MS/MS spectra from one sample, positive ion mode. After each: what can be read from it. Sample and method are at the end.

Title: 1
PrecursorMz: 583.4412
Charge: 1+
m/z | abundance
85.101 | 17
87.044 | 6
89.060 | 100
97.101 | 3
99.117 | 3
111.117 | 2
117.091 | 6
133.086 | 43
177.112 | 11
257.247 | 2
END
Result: [M+H]+ of C30H62O10; probably Polidocanol, CCCCCCCCCCCCOCCOCCOCCOCCOCCOCCOCCOCCOCCO or a near isomer. Likely class: Organooxygen compounds. (p = 0.83). It comes off at 341 s.
Structure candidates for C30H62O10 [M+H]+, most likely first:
Polidocanol, CCCCCCCCCCCCOCCOCCOCCOCCOCCOCCOCCOCCOCCO: 0.83
other: 0.17

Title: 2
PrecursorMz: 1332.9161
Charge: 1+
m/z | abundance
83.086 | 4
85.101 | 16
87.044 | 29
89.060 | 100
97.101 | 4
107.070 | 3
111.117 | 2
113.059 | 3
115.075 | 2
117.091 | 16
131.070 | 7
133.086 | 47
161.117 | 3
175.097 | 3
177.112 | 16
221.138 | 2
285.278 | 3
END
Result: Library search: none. No formula scored well. Low-mass fragments fit 131.070 C6H11O3+, 117.091 C6H13O2+, 89.060 C4H9O2+, 87.044 C4H7O2+, 85.101 C6H13+. Possible markers: 89.060 (polyethylene glycol unit). It comes off at 366 s.

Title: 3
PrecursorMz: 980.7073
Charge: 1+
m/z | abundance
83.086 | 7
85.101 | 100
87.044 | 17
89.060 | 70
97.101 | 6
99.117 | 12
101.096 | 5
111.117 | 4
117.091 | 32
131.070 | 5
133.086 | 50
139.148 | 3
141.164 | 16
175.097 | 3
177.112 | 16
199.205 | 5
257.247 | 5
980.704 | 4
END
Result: Ion C48H102NO18+, likely [M+NH4]+ of C48H98O18; structure open. Likely class: Organooxygen compounds. (p = 0.80). It comes off at 369 s.
Structure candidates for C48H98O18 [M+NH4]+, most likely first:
CCCCCCCCCCOCC(C)OCC(C)OCC(C)OCC(C)OCCOCCOCCOCCOCCOCCOCCOCCOCCOCCOCCOCCOCCO (in silico): 0.12
other: 0.88

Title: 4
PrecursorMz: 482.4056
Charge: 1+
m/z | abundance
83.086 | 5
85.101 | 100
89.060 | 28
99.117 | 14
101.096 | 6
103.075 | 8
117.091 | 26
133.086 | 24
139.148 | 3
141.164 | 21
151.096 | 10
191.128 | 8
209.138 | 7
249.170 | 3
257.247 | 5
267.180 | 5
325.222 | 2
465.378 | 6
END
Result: Tentatively CCCCCCCCCCCCCOCCOCCOCCOCCOCCOCCO or a related isomer (C25H52O7, [M+NH4]+). Likely class: Organooxygen compounds. (p = 0.51). It comes off at 360 s.

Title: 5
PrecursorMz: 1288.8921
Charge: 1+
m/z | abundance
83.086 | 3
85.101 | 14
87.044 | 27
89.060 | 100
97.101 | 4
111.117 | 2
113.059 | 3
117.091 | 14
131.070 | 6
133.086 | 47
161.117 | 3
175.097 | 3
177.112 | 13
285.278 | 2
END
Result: Tentative composition C62H130NO25+. (p = 0.53). It comes off at 368 s.
Structure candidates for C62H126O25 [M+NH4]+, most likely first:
CCCCCCCCCCCCCCOCCOCCOCCOCCOCCOCCOCCOCCOCCOCCOCCOCCOCCOCCOCCOCCOCCOCCOCCOCCOCCOCCOCCOCCO: 0.19
other: 0.81

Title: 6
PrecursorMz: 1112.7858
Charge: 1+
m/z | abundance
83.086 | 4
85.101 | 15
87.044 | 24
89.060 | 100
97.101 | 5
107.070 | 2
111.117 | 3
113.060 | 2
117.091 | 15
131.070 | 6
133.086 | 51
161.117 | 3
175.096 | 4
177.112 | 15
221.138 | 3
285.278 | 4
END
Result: Tentatively CCCCCCCCCCCCCCOCCOCCOCCOCCOCCOCCOCCOCCOCCOCCOCCOCCOCCOCCOCCOCCOCCOCCOCCOCCO or a related isomer (C54H110O21, [M+NH4]+). Likely class: Organooxygen compounds. (p = 0.68). It comes off at 375 s.
Structure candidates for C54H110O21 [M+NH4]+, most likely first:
CCCCCCCCCCCCCCOCCOCCOCCOCCOCCOCCOCCOCCOCCOCCOCCOCCOCCOCCOCCOCCOCCOCCOCCOCCO: 0.68
other: 0.32

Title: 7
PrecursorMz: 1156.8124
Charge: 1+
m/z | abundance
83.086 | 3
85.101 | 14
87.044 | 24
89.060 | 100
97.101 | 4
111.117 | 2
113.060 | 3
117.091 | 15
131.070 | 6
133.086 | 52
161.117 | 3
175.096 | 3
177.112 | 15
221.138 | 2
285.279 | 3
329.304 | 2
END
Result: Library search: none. No formula scored well. Low-mass fragments fit 131.070 C6H11O3+, 117.091 C6H13O2+, 89.060 C4H9O2+, 87.044 C4H7O2+, 85.101 C6H13+. Possible markers: 89.060 (polyethylene glycol unit). It comes off at 373 s.

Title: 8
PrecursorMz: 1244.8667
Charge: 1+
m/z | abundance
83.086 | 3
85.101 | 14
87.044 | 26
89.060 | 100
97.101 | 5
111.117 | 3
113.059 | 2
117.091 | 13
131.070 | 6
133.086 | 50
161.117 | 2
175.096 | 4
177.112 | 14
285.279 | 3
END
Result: Tentatively CCCCCCCCCCCCCCOCCOCCOCCOCCOCCOCCOCCOCCOCCOCCOCCOCCOCCOCCOCCOCCOCCOCCOCCOCCOCCOCCOCCO or a related isomer (C60H122O24, [M+NH4]+). (p = 0.51). It comes off at 369 s.
Structure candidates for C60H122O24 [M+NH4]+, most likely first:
CCCCCCCCCCCCCCOCCOCCOCCOCCOCCOCCOCCOCCOCCOCCOCCOCCOCCOCCOCCOCCOCCOCCOCCOCCOCCOCCOCCO: 0.31
other: 0.69

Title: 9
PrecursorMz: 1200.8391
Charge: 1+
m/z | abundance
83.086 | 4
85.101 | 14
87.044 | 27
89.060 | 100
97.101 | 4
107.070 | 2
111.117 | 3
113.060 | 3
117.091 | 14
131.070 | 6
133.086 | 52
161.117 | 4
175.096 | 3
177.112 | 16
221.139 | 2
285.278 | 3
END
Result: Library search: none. No formula scored well. Low-mass fragments fit 131.070 C6H11O3+, 117.091 C6H13O2+, 89.060 C4H9O2+, 87.044 C4H7O2+, 85.101 C6H13+. Possible markers: 89.060 (polyethylene glycol unit). It comes off at 372 s.

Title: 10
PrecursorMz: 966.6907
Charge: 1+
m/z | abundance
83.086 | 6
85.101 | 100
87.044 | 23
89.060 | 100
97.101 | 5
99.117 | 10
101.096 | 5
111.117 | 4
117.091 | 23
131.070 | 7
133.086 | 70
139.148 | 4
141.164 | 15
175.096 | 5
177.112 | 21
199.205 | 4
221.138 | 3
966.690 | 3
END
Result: Tentatively CCCCCCCCCCCCCOCCOCCOCCOCCOCCOCCOCCOCCOCCOCCOCCOCCOCCOCCOCCOCCOCCO or a related isomer (C47H96O18, [M+NH4]+). (p = 0.51). It comes off at 345 s.
Structure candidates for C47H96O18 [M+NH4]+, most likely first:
CCCCCCCCCCCCCOCCOCCOCCOCCOCCOCCOCCOCCOCCOCCOCCOCCOCCOCCOCCOCCOCCO: 0.30
CC(C)CCCCCCCCCCOCCOCCOCCOCCOCCOCCOCCOCCOCCOCCOCCOCCOCCOCCOCCOCCOCCO: 0.11
other: 0.59

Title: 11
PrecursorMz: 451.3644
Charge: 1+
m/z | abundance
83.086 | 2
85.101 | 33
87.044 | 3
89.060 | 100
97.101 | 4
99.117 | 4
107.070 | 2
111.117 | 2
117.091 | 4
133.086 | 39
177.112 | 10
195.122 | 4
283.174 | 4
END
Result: Tentatively Hexaethylene glycol monododecyl ether, CCCCCCCCCCCCOCCOCCOCCOCCOCCOCCO or a related isomer (C24H50O7, [M+H]+). Likely class: Organooxygen compounds. (p = 0.57). It comes off at 345 s.
Structure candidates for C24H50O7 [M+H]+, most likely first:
Hexaethylene glycol monododecyl ether, CCCCCCCCCCCCOCCOCCOCCOCCOCCOCCO: 0.57
other: 0.43

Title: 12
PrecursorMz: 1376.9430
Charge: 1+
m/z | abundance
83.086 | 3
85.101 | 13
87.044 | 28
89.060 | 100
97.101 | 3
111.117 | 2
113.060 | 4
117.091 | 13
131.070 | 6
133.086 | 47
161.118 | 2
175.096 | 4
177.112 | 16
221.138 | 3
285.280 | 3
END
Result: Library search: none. No formula scored well. Low-mass fragments fit 131.070 C6H11O3+, 117.091 C6H13O2+, 89.060 C4H9O2+, 87.044 C4H7O2+, 85.101 C6H13+. Possible markers: 89.060 (polyethylene glycol unit). It comes off at 365 s.

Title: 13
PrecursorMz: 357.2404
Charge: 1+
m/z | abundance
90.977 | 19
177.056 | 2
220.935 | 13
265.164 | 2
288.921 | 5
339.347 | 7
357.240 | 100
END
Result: Composition C18H38KO4+; not identified further. Another ion of the same compound would help confirm this. It comes off at 355 s.

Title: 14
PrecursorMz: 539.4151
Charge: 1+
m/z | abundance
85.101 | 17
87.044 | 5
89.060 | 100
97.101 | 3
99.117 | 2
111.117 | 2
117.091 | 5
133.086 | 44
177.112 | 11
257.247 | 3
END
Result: [M+H]+ of C28H58O9; probably Octaethylene glycol monododecyl ether, CCCCCCCCCCCCOCCOCCOCCOCCOCCOCCOCCOCCO or a near isomer. Likely class: Organooxygen compounds. (p = 0.77). It comes off at 344 s.
Structure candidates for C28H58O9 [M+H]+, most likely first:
Octaethylene glycol monododecyl ether, CCCCCCCCCCCCOCCOCCOCCOCCOCCOCCOCCOCCO: 0.77
other: 0.23

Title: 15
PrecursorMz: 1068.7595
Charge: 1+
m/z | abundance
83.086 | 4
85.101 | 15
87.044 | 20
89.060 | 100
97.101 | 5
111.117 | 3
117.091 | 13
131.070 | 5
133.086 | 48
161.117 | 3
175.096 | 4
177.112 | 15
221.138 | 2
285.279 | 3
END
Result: Tentatively CCCCCCCCCCCCCCOCCOCCOCCOCCOCCOCCOCCOCCOCCOCCOCCOCCOCCOCCOCCOCCOCCOCCOCCO or a related isomer (C52H106O20, [M+NH4]+). (p = 0.51). It comes off at 378 s.
Structure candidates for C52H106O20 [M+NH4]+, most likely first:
CCCCCCCCCCCCCCOCCOCCOCCOCCOCCOCCOCCOCCOCCOCCOCCOCCOCCOCCOCCOCCOCCOCCOCCO: 0.34
other: 0.66

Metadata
Organism: Tunicata
Instrument: Q Exactive
Preparation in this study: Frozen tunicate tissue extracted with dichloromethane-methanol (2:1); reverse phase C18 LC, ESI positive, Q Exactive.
Run details: strain: Didemnum sp - Orange; extract: dichloromethane-methanol (2:1); material: tunicate tissue; method: C18 reverse phase, ESI positive, Q Exactive
Dataset: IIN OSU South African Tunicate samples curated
